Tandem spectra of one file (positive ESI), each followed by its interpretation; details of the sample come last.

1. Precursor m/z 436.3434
57.071(86) "C4H9+", 59.061(22), 71.086(161) "C5H11+", 73.029(32), 89.060(27)
113.133(30), 149.024(1000) "C8H5O3+", 150.027(64), 167.034(170) "C8H7O4+", 279.160(56) "C16H23O4+"
391.286(25), 391.342(23)
Identity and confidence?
Ion C26H46NO4+, likely [M+NH4]+ of C26H42O4; structure open. Class: Benzene and substituted derivatives. Elutes at 6.4 min.
Chance of each structure for C26H42O4 [M+NH4]+: 11% Dinonyl phthalate, CCCCCCCCCOC(=O)c1ccccc1C(=O)OCCCCCCCCC | 5% Octyl decyl phthalate, CCCCCCCCCCOC(=O)c1ccccc1C(=O)OCCCCCCCC | 4% 1-O-heptyl 2-O-undecyl benzene-1,2-dicarboxylate, CCCCCCCCCCCOC(=O)c1ccccc1C(=O)OCCCCCCC | 3% bis(2-ethylheptyl) benzene-1,2-dicarboxylate, CCCCCC(CC)COC(=O)c1ccccc1C(=O)OCC(CC)CCCCC | 77% other

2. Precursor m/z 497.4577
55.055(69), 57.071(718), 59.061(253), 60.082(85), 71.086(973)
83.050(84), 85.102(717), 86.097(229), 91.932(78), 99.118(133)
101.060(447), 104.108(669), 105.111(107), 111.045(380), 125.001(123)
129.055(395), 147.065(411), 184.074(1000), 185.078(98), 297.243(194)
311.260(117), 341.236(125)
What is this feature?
Low-mass fragments fit 104.108 C5H14NO+, 99.118 C7H15+, 86.097 C5H12N+, 85.102 C6H13+, 71.086 C5H11+, 60.082 C3H10N+, 59.061 C2H7N2+, 57.071 C4H9+, 55.055 C4H7+. Possible markers: 104.108 (choline). Elutes at 6.5 min.

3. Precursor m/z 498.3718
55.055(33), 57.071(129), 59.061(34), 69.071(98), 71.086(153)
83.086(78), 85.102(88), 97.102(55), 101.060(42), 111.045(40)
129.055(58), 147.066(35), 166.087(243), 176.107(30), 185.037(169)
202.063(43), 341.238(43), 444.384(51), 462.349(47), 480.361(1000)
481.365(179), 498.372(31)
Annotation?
Losses from the precursor: H2O to 480.361. Low-mass fragments fit 97.102 C7H13+, 85.102 C6H13+, 83.086 C6H11+, 71.086 C5H11+, 69.071 C5H9+, 57.071 C4H9+. Ranked ion formulas (unconfirmed): C30H48N3O3+, score 0.16. Elutes at 6.8 min.

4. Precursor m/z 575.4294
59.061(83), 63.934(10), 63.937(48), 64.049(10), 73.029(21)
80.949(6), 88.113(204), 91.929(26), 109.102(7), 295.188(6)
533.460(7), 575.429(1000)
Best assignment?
Low-mass fragments fit 88.113 C5H14N+, 73.029 C3H5O2+, 59.061 C2H7N2+. Elutes at 6.8 min.

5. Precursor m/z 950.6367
86.097(69), 91.931(58), 125.000(31), 184.074(293), 188.084(29)
203.107(190) "C13H15O2+", 259.170(1000) "C17H23O2+", 260.173(117)
Which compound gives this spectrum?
Ion formula probably C56H88NO11+. Elutes at 6.6 min.

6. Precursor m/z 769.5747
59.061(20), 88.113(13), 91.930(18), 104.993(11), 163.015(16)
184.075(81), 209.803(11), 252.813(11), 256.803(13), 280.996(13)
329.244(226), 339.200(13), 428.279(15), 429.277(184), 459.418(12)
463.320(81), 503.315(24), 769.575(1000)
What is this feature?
Low-mass fragments fit 88.113 C5H14N+, 59.061 C2H7N2+. Elutes at 6.8 min.

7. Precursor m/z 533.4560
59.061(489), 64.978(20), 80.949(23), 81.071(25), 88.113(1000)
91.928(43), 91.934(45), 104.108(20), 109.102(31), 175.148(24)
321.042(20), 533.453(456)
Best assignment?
The ion is C32H62NaO4+. Another ion of the same compound would help confirm this. Much of the strong signal is not assigned to this ion. Elutes at 6.5 min.

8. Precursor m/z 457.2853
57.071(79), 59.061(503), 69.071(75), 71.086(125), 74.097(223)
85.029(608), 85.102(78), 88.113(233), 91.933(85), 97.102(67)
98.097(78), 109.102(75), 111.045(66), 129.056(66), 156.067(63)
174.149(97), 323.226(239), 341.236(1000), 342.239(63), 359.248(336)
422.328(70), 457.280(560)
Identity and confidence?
Low-mass fragments fit 109.102 C8H13+, 98.097 C6H12N+, 97.102 C7H13+, 88.113 C5H14N+, 85.102 C6H13+, 85.029 C4H5O2+, 74.097 C4H12N+, 71.086 C5H11+, 69.071 C5H9+, 59.061 C2H7N2+, 57.071 C4H9+. Ranked ion formulas (unconfirmed): C30H37N2O2+, score 0.28. Elutes at 6.4 min.

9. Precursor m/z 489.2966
57.071(53) "C4H9+", 59.061(125), 64.978(15), 69.071(18) "C5H9+", 71.086(54) "C5H11+"
80.949(19), 85.102(55) "C6H13+", 88.113(355), 89.061(15) "C4H9O2+", 91.931(32)
102.129(21), 133.086(14), 147.127(13), 148.998(283) "C2H7NaO4P+", 173.994(15)
175.029(30), 193.040(17), 327.254(24), 341.305(102) "C21H41O3+", 342.314(17)
431.269(32), 489.296(1000) "C23H47NaO7P+ precursor"
What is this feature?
Ion C23H47NaO7P+, likely [M+Na]+ of C23H47O7P; structure open. Elutes at 6.5 min.
Chance of each structure for C23H47O7P [M+Na]+: 16% CCCCCCCCCCCCCCCCCC(=O)OCC(O)COP(=O)(OC)OC (in silico) | 84% other

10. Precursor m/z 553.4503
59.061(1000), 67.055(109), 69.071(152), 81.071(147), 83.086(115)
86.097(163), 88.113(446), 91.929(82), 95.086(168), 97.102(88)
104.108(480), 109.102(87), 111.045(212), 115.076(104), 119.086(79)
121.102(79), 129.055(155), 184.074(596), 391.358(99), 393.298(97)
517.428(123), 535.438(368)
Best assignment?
Low-mass fragments fit 121.102 C9H13+, 119.086 C9H11+, 109.102 C8H13+, 104.108 C5H14NO+, 97.102 C7H13+, 95.086 C7H11+, 88.113 C5H14N+, 86.097 C5H12N+, 83.086 C6H11+, 81.071 C6H9+, 69.071 C5H9+, 67.055 C5H7+, 59.061 C2H7N2+. Possible markers: 104.108 (choline). Elutes at 6.6 min.

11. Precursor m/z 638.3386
57.071(361) "C4H9+", 59.061(348), 88.113(84), 91.931(205), 102.128(47)
108.984(39), 141.069(40) "C4H14O3P+", 147.117(59) "C11H15+", 159.081(49) "C11H11O+", 215.143(76) "C15H19O+"
223.052(632), 241.063(88) "C11H14O4P+", 271.208(61) "C19H27O+", 279.115(299), 441.075(47)
453.123(318) "C21H27O7P2+", 509.188(382) "C25H35O7P2+", 565.247(96) "C29H43O7P2+ (C4H11N lost)", 621.312(1000) "C33H51O7P2+ (NH3 lost)", 622.311(182) "C32H50NO7P2+ (CH4 lost)"
What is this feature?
[M+NH4]+ of C33H50O7P2; best candidate, uncertain: CC(C)(C)c1ccc(OP2OCC3(CO2)COP(=O)(Oc2ccc(C(C)(C)C)cc2C(C)(C)C)OC3)c(C(C)(C)C)c1. This scan alone may not settle the call. Elutes at 6.9 min.
Chance of each structure for C33H50O7P2 [M+NH4]+: 50% CC(C)(C)c1ccc(OP2OCC3(CO2)COP(=O)(Oc2ccc(C(C)(C)C)cc2C(C)(C)C)OC3)c(C(C)(C)C)c1 | 50% other

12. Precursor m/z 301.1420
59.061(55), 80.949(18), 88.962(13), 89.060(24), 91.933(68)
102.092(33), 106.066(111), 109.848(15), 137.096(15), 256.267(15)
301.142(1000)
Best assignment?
Low-mass fragments fit 106.066 C7H8N+, 89.060 C4H9O2+, 59.061 C2H7N2+. Possible markers: 89.060 (polyethylene glycol unit). Elutes at 6.4 min.

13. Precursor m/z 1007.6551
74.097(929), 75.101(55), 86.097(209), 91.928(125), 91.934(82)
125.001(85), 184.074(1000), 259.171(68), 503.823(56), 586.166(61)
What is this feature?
Low-mass fragments fit 86.097 C5H12N+, 74.097 C4H12N+. Elutes at 6.5 min.

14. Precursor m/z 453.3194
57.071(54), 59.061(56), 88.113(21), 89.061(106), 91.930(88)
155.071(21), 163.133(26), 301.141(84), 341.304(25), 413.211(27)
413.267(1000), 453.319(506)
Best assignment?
Ion formula probably C24H46NaO6+. This scan alone may not settle the call. Much of the strong signal is not assigned to this ion. Elutes at 6.8 min.

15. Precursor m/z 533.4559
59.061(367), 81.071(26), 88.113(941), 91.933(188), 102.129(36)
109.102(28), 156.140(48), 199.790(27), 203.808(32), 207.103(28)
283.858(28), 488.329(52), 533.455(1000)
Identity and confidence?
The ion is C32H62NaO4+. Another ion of the same compound would help confirm this. Much of the strong signal is not assigned to this ion. Elutes at 6.9 min.

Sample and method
Species: Homo sapiens
Mass spectrometer: Q-Exactive
Preparation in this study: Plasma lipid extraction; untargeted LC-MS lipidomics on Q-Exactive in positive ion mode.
Material: plasma
Clinical group: normal control
Method: positive mode LC-MS, Q-Exactive
Title: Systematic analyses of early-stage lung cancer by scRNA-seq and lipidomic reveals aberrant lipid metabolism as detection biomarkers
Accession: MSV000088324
